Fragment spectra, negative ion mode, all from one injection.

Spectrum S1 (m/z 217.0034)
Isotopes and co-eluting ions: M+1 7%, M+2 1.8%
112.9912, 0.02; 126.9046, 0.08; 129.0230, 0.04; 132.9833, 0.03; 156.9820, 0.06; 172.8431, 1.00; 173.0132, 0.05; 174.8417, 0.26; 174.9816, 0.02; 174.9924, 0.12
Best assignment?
Likely inorganic or metal-containing ion. A better scan would help confirm this. (p = 0.78). Eluted at 0.5 min.

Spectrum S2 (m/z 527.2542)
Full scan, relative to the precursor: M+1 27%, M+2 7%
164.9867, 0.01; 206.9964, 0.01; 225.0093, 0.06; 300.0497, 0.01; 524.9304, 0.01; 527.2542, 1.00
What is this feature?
Ion formula probably C23H43O11S-. A better scan would help confirm this. Eluted at 6.6 min.

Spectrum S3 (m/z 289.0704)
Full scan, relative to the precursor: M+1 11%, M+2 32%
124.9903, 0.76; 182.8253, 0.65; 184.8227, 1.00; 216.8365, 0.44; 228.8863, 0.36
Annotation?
The ion is C9H18ClO8-. This ion alone may not settle the call. Some main peaks are unassigned, so the spectrum may be mixed. Eluted at 0.4 min.

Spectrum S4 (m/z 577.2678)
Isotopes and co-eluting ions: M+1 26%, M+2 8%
126.9055, 0.02; 204.9743, 0.02; 299.0448, 1.00 C9H15O9S-; 300.0490, 0.11; 301.0388, 0.04; 301.0479, 0.04; 339.0396, 0.06 C11H15O10S-; 340.0402, 0.02
Which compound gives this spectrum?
A weak lead: SQMG 16:0, C25H48O11S, [M+Na-2H]-. This ion alone may not settle the call. (p = 0.67). Eluted at 7.1 min.

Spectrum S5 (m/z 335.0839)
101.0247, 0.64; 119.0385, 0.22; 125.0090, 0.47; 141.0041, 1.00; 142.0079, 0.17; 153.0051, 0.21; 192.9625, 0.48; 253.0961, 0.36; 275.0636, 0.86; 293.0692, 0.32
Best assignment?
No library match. Tentative formulas, best first: C10H15N4O9- (69% of fragment height). Mass differences fit C2H4O2 to 275.0636. The spectrum may be mixed. Eluted at 0.6 min.

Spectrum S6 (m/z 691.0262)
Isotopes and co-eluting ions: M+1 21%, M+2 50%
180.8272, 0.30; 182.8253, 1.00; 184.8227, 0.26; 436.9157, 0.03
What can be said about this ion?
Likely inorganic or metal-containing ion. (p = 0.80). Eluted at 0.5 min.

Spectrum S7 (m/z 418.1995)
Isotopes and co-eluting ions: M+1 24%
188.0839, 0.62 C10H10N3O-; 190.0979, 1.00 C10H12N3O-; 418.2010, 0.59 precursor
What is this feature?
Ion formula probably C22H24N7O2-. A better scan would help confirm this. (p = 0.78). Eluted at 5.2 min.

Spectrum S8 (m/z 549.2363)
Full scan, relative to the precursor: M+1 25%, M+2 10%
299.0452, 1.00 C9H15O9S-; 300.0486, 0.15; 339.0378, 0.10 C9H16NaO10S-; 482.6988, 0.02
Identity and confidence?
Probably SQMG 14:0, C23H44O11S, as [M+Na-2H]-. This ion alone may not settle the call. (p = 0.77). Eluted at 6.6 min.

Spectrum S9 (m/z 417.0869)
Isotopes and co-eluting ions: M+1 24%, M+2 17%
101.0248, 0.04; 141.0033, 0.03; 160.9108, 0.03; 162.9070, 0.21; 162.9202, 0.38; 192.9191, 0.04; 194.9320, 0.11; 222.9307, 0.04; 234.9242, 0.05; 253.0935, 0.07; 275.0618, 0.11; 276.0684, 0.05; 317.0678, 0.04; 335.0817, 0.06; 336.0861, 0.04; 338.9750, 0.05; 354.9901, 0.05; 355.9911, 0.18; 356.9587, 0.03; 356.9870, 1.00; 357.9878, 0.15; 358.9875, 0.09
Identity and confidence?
Likely inorganic or metal-containing ion. (p = 0.80). Eluted at 0.5 min.

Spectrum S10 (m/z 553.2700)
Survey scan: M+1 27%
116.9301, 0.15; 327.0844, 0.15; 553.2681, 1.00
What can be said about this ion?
The ion is C25H45O11S-. A better scan would help confirm this. Eluted at 6.7 min.

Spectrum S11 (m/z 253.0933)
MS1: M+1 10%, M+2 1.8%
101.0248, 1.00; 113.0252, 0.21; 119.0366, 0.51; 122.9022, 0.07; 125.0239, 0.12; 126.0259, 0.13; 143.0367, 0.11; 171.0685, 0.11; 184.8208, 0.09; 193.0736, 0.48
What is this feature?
The ion is C9H17O8-. A better scan would help confirm this. Eluted at 0.4 min.

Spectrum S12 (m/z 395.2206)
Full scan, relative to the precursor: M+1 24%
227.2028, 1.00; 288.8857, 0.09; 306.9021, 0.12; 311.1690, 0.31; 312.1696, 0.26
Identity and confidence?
Ion formula probably C18H36O7P-. Eluted at 6.9 min.

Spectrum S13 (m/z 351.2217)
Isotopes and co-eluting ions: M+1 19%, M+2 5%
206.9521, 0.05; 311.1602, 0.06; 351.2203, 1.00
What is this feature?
The ion is C17H35O5S-. A better scan would help confirm this. Eluted at 6.9 min.

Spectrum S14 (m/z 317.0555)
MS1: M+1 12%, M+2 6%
164.9864, 0.05 C4H5O5S- (C5H12O5 lost); 213.4428, 0.06; 225.0084, 0.26 C6H9O7S- (C3H8O3 lost); 317.0548, 1.00 precursor
Identity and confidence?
[M-H]- of C9H18O10S; a weak lead is O=S(=O)(O)CC1OC(OCC(O)CO)C(O)C(O)C1O or something close to it. A better scan would help confirm this. (p = 0.50). Eluted at 0.4 min.
Candidates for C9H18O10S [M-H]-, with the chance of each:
O=S(=O)(O)CC1OC(OCC(O)CO)C(O)C(O)C1O, p=0.35
O=S(=O)(O)CC1OC(OC(CO)CO)C(O)C(O)C1O, p=0.27
none of these, p=0.38

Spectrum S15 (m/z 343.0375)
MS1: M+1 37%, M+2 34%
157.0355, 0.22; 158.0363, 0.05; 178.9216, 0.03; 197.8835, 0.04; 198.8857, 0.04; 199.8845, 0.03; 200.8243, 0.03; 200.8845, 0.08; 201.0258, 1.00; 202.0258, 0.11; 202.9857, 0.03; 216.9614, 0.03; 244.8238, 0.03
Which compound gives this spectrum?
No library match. No formula scored well. Eluted at 0.6 min.

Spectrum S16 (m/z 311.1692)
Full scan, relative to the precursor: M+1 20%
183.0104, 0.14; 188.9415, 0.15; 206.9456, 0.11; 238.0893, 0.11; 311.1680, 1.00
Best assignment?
The ion is C17H27O3S-. A better scan would help confirm this. Eluted at 6.9 min.

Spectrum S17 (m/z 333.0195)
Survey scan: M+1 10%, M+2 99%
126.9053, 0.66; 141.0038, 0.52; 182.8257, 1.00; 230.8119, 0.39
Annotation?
Ion formula probably C9H18BrO8-. A better scan would help confirm this. Some main peaks are unassigned, so the spectrum may be mixed. Eluted at 0.5 min.

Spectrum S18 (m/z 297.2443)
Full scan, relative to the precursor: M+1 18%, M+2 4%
166.1300, 0.06; 183.1396, 1.00 C11H19O2- (C7H14O lost); 279.2336, 0.31 C18H31O2- (H2O lost); 297.2459, 0.48 precursor
What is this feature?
Probably FA 18:1;O, C18H34O3, as [M-H]-. (p = 0.84). Eluted at 7.0 min.

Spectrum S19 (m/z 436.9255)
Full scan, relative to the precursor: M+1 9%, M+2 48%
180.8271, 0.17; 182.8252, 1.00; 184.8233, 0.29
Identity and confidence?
Likely inorganic or metal-containing ion. (p = 0.80). Eluted at 0.5 min.

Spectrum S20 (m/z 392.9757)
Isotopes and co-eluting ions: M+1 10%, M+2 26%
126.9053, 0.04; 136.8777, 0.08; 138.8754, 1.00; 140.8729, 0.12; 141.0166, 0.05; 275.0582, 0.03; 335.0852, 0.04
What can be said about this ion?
Likely inorganic or metal-containing ion. (p = 0.80). Eluted at 0.5 min.

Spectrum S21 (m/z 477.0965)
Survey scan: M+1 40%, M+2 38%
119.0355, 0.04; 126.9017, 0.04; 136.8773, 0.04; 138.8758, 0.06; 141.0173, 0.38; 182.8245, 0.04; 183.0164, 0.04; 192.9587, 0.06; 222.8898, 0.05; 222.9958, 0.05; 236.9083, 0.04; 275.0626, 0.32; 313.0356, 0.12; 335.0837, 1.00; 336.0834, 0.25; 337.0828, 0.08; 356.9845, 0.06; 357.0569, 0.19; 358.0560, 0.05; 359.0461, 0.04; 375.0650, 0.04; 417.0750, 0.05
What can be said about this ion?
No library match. No formula scored well. Eluted at 0.5 min.

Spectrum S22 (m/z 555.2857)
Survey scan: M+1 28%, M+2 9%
152.9876, 0.01; 164.9884, 0.01; 225.0077, 0.04 C6H9O7S-; 299.0442, 0.01 C9H15O9S-; 555.2855, 1.00 precursor
Which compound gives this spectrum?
A weak lead: SQMG 16:0, C25H48O11S, [M-H]-. (p = 0.69). Eluted at 7.0 min.

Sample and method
Organism: Asparagopsis taxiformis
Acquired on: Bruker timsTOF
Sample metadata: time: Summer; material: gametophyte thalli; sampling year: 2022; sample source: sample
Title: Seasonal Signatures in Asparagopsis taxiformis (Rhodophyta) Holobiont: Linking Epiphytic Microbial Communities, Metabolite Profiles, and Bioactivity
